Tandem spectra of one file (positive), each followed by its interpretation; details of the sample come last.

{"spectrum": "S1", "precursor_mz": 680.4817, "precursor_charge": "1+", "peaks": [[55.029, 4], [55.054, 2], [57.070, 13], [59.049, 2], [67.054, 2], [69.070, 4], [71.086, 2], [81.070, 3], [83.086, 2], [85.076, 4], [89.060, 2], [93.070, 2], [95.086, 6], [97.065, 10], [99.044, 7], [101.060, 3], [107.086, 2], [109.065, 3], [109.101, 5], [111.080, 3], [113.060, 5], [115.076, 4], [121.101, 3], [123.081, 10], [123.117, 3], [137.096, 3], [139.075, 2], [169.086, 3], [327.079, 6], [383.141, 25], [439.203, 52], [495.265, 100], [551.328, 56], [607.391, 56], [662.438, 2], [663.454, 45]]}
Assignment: Likely Tris(2,4-di-tert-butylphenyl)phosphate, CC(C)(C)c1ccc(OP(=O)(Oc2ccc(C(C)(C)C)cc2C(C)(C)C)Oc2ccc(C(C)(C)C)cc2C(C)(C)C)c(C(C)(C)C)c1 (C42H63O4P, [M+NH4]+). Likely class: Organic phosphoric acids and derivatives. Estimated probability 0.82. Retention 13.9 min.
Candidates for C42H63O4P [M+NH4]+, with the chance of each: Tris(2,4-di-tert-butylphenyl)phosphate, CC(C)(C)c1ccc(OP(=O)(Oc2ccc(C(C)(C)C)cc2C(C)(C)C)Oc2ccc(C(C)(C)C)cc2C(C)(C)C)c(C(C)(C)C)c1: 0.82 | something else: 0.18
Fragment ions: 663.454 = C42H64O4P+ (loss of NH3) | 607.391 = C38H56O4P+ (loss of C4H11N) | 551.328 = C34H48O4P+ | 495.265 = C30H40O4P+ | 439.203 = C26H32O4P+ | 383.141 = C22H24O4P+ | 327.079 = C18H16O4P+ | 109.101 = C8H13+ | 97.065 = C6H9O+ | 95.086 = C7H11+ | 57.070 = C4H9+ from *C(C)(C)C

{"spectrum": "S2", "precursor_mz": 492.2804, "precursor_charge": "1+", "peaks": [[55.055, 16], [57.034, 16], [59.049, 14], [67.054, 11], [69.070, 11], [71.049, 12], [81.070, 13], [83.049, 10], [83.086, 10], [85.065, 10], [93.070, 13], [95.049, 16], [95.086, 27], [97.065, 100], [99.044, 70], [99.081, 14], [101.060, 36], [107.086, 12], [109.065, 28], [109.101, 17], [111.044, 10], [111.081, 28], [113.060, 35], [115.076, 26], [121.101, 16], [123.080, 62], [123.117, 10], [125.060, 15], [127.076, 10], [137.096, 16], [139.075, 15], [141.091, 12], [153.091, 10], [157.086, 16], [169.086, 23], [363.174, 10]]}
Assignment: Candidate ion formulas, none certain: C23H42NO10+ (100% of fragment height); C27H42NO5S+ (100% of fragment height). The first would be C23H38O10 as [M+NH4]+. Under C23H42NO10+: assigned ions: 169.086 C9H13O3+, 157.086 C8H13O3+, 153.091 C9H13O2+, 141.091 C8H13O2+, 139.075 C8H11O2+, 137.096 C9H13O+, 127.076 C7H11O2+, 125.060 C7H9O2+, 123.117 C9H15+, 121.101 C9H13+, 115.076 C6H11O2+, 113.060 C6H9O2+, 111.081 C7H11O+, 111.044 C6H7O2+, 109.101 C8H13+, 109.065 C7H9O+, 107.086 C8H11+, 101.060 C5H9O2+, 99.081 C6H11O+, 99.044 C5H7O2+, 97.065 C6H9O+, 95.086 C7H11+, 95.049 C6H7O+, 93.070 C7H9+, 85.065 C5H9O+, 83.086 C6H11+, 83.049 C5H7O+, 81.070 C6H9+, 71.049 C4H7O+, 69.070 C5H9+, 67.054 C5H7+, 59.049 C3H7O+, 57.034 C3H5O+, 55.055 C4H7+. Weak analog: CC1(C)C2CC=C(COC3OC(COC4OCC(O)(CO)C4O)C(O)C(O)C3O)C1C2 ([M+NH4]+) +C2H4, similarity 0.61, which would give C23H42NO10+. Retention 13.9 min.

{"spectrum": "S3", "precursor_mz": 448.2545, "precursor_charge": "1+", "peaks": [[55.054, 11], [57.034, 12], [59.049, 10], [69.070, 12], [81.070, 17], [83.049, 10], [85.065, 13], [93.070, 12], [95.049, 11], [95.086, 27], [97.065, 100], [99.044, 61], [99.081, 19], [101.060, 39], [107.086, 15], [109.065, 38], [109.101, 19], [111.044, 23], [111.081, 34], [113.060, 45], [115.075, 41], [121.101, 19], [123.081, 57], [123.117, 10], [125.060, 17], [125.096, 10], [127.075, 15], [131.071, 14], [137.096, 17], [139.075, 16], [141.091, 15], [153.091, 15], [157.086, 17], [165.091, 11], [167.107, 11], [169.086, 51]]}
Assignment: Tentative composition C21H38NO9+. This ion alone may not settle the call. Estimated probability 0.89. Retention 13.9 min.
Fragment ions: 169.086 = C9H13O3+ | 167.107 = C10H15O2+ | 165.091 = C10H13O2+ | 157.086 = C8H13O3+ | 153.091 = C9H13O2+ | 141.091 = C8H13O2+ | 139.075 = C8H11O2+ | 137.096 = C9H13O+ | 131.071 = C6H11O3+ | 127.075 = C7H11O2+ | 125.096 = C8H13O+ | 125.060 = C7H9O2+ | 123.117 = C9H15+ | 121.101 = C9H13+ | 115.075 = C6H11O2+ | 113.060 = C6H9O2+ | 111.081 = C7H11O+ | 111.044 = C6H7O2+ | 109.101 = C8H13+ | 109.065 = C7H9O+ | 107.086 = C8H11+ | 101.060 = C5H9O2+ | 99.081 = C6H11O+ | 99.044 = C5H7O2+ | 97.065 = C6H9O+ | 95.086 = C7H11+ | 95.049 = C6H7O+ | 93.070 = C7H9+ | 85.065 = C5H9O+ | 83.049 = C5H7O+ | 81.070 = C6H9+ | 69.070 = C5H9+ | 59.049 = C3H7O+ | 57.034 = C3H5O+ | 55.054 = C4H7+

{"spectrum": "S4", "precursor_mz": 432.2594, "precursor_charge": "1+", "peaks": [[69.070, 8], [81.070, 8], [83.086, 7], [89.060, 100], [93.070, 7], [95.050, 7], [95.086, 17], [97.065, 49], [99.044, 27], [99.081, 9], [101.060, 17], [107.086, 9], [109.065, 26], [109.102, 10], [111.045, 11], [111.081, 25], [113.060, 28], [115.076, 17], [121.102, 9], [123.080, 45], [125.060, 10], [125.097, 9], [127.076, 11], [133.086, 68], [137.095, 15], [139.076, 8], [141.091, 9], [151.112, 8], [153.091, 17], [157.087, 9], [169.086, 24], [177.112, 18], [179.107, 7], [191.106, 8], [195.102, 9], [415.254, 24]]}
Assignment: Ion C21H38NO8+, likely [M+NH4]+ of C21H34O8; structure open. Estimated probability 0.72. Retention 13.9 min.
Fragment ions: 195.102 = C11H15O3+ | 191.106 = C12H15O2+ | 179.107 = C11H15O2+ | 177.112 = C8H17O4+ | 169.086 = C9H13O3+ | 157.087 = C8H13O3+ | 153.091 = C9H13O2+ | 151.112 = C10H15O+ | 141.091 = C8H13O2+ | 139.076 = C8H11O2+ | 137.095 = C9H13O+ | 133.086 = C6H13O3+ | 127.076 = C7H11O2+ | 125.097 = C8H13O+ | 125.060 = C7H9O2+ | 121.102 = C9H13+ | 115.076 = C6H11O2+ | 113.060 = C6H9O2+ | 111.081 = C7H11O+ | 111.045 = C6H7O2+ | 109.102 = C8H13+ | 109.065 = C7H9O+ | 107.086 = C8H11+ | 101.060 = C5H9O2+ | 99.081 = C6H11O+ | 99.044 = C5H7O2+ | 97.065 = C6H9O+ | 95.086 = C7H11+ | 95.050 = C6H7O+ | 93.070 = C7H9+ | 89.060 = C4H9O2+ | 83.086 = C6H11+ | 81.070 = C6H9+ | 69.070 = C5H9+

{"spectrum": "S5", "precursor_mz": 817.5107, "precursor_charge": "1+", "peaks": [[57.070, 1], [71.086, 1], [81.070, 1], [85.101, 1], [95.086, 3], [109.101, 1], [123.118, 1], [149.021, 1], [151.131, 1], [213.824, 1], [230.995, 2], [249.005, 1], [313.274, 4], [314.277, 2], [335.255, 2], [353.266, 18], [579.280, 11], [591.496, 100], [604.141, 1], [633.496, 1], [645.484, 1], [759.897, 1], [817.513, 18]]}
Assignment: Tentatively the lipid SQDG 32:0 (C41H78O12S, [M+Na]+). Estimated probability 0.69. Retention 13.9 min.
Fragment ions: 817.513 = C41H78NaO12S+ (precursor) | 579.280 = C25H48NaO11S+ | 353.266 = C19H38NaO4+ | 313.274 = C19H37O3+

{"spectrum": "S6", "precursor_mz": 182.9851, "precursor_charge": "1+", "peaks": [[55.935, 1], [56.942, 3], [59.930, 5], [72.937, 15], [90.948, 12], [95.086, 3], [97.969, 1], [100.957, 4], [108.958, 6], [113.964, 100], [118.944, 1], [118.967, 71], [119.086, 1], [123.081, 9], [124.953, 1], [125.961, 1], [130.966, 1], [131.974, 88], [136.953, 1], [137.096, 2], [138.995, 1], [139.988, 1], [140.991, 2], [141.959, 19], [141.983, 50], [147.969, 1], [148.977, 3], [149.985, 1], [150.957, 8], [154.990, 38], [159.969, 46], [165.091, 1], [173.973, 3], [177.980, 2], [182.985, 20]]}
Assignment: Reads as inorganic or metal-containing ion. Estimated probability 0.80. Retention 14.0 min.

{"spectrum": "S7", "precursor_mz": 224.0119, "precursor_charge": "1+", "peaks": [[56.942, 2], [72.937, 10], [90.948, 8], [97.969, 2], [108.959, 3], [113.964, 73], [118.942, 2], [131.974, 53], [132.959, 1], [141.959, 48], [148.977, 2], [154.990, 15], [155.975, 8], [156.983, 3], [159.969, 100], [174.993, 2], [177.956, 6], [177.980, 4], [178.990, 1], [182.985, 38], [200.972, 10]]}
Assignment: Reads as inorganic or metal-containing ion. Estimated probability 0.80. Retention 14.0 min.

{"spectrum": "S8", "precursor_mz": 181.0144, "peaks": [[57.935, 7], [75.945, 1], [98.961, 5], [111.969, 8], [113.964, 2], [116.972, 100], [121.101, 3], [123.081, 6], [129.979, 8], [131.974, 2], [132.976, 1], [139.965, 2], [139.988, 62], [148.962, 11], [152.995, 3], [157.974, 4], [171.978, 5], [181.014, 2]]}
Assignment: Reads as inorganic or metal-containing ion. Estimated probability 0.80. Retention 14.0 min.

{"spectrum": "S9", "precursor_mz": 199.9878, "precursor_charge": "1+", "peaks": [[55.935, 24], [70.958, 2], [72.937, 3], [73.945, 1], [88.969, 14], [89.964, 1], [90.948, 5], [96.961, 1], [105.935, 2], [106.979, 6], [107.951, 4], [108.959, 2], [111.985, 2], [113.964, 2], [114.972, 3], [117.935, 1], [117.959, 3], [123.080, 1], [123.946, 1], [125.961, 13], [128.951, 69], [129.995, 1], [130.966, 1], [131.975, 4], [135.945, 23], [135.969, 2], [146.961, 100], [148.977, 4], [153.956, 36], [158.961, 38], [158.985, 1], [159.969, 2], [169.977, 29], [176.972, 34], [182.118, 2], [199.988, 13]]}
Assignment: Reads as inorganic or metal-containing ion. Estimated probability 0.80. Retention 14.0 min.

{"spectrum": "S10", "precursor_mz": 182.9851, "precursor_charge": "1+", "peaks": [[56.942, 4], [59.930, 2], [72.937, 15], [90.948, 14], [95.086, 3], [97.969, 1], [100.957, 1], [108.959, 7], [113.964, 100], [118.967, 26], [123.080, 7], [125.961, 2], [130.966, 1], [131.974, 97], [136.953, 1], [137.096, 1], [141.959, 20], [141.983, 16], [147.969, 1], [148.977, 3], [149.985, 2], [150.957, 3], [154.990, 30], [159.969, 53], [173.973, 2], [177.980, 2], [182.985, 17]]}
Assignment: Reads as inorganic or metal-containing ion. Estimated probability 0.80. Retention 14.0 min.

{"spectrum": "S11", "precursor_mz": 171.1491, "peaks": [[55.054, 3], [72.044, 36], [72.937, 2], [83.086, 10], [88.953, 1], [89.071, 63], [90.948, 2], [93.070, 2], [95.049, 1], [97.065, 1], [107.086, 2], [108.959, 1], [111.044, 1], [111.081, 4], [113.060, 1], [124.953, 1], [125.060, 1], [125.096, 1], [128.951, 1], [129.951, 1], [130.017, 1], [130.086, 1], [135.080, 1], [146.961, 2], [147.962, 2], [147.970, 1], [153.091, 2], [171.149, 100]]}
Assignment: [M+H]+ of C9H18N2O; a weak lead is 3-Cyclohexyl-1,1-dimethylurea, CN(C)C(=O)NC1CCCCC1 or something close to it. Estimated probability 0.56. Retention 14.0 min.
Candidates for C9H18N2O [M+H]+, with the chance of each: 3-Cyclohexyl-1,1-dimethylurea, CN(C)C(=O)NC1CCCCC1: 0.41 | something else: 0.59
Fragment ions: 171.149 = C9H19N2O+ (precursor) | 111.081 = C7H11O+ (loss of C2H8N2) | 89.071 = C3H9N2O+ (loss of C6H10) | 83.086 = C6H11+ (loss of C3H8N2O) | 72.044 = C3H6NO+ (loss of C6H13N) | 55.054 = C4H7+

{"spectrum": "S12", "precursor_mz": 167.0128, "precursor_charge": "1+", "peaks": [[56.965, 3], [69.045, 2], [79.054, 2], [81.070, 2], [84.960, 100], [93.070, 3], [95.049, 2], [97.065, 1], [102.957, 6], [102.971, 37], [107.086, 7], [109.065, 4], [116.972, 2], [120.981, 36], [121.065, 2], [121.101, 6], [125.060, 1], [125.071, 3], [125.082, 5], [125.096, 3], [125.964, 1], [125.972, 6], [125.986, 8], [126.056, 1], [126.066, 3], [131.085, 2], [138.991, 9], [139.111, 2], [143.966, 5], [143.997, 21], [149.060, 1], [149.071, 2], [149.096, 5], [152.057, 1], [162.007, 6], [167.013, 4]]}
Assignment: Reads as inorganic or metal-containing ion. Estimated probability 0.80. Retention 14.1 min.

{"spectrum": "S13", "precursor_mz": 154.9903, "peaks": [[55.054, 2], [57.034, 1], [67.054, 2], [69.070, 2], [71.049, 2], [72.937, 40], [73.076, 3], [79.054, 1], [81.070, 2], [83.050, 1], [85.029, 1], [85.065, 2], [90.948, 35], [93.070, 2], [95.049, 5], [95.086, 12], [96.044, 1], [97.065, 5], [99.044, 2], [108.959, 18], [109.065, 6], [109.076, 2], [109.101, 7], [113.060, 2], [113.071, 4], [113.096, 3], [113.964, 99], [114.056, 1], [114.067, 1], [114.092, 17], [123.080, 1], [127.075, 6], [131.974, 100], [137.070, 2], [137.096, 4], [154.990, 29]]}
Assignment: Reads as inorganic or metal-containing ion. Estimated probability 0.80. Retention 14.1 min.

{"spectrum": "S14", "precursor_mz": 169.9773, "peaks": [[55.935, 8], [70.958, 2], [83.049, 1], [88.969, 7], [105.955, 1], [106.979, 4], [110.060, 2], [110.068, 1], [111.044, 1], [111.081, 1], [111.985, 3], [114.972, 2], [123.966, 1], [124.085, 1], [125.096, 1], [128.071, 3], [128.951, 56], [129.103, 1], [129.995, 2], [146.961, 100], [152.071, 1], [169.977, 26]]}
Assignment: Reads as inorganic or metal-containing ion. Estimated probability 0.80. Retention 14.1 min.

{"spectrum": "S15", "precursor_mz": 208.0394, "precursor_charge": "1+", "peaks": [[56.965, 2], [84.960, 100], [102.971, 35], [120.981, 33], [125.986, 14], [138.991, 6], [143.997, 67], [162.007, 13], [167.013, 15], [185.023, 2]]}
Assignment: Probably not a sample metabolite as such: calcium adduct ion, CaC7H10N3O2+. Estimated probability 0.80. Retention 14.1 min.

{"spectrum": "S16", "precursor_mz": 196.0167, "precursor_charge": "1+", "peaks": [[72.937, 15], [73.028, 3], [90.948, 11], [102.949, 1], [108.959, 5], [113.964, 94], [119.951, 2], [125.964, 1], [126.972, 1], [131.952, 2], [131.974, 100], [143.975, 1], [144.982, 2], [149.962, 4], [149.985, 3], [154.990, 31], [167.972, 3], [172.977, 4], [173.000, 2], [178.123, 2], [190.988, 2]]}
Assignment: Reads as inorganic or metal-containing ion. Estimated probability 0.80. Retention 14.1 min.

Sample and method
Listed for the study as a whole: environmental samples, Synechococcus
Mass spectrometer: Q Exactive
Study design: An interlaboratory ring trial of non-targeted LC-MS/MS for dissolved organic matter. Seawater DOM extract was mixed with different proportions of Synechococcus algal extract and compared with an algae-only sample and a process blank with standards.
This injection: method: positive mode, Q Exactive, MS2 DDA; material: marine DOM extract only
Dataset: DOM LCMS Interlab Ring Trial - Lab 2
Keywords: Interlab DOM LCMS ring trial
Accession: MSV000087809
